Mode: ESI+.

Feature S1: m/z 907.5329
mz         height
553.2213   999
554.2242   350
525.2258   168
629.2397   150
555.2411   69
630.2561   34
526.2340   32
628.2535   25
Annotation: Ion formula probably C55H72N4NaO6+. tR 403 s.
Ranked candidates for C55H72N4O6 [M+Na]+: Pheophytin-b, C=Cc1c(C)c2cc3nc(c4c5[nH]c(cc6nc(cc1[nH]2)C(C=O)=C6CC)c(C)c5C(=O)C4C(=O)OC)C(CCC(=O)OCC=C(C)CCCC(C)CCCC(C)CCCC(C)C)C3C: 0.13 | not listed: 0.87

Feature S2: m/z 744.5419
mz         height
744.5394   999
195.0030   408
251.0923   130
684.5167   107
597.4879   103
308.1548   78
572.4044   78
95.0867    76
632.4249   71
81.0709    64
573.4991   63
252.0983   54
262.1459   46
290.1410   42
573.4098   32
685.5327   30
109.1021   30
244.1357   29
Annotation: Small ions: 109.1021 C8H13+. tR 404 s.

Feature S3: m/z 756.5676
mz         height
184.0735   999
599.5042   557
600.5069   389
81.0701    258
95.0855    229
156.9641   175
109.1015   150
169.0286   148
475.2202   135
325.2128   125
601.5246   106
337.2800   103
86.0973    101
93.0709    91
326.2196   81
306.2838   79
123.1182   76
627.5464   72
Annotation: Small ions: 109.1015 C8H13+, 95.0855 C7H11+, 86.0973 C5H12N+, 81.0701 C6H9+. tR 404 s.

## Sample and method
Source: Zea mays
Instrument: Q-Exactive
Preparation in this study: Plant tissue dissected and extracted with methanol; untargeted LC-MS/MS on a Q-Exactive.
Extract: methanol
Material: corn plant tissue
Treatment: untreated control
Data set: Corn-Bacillus Interaction V
Accession: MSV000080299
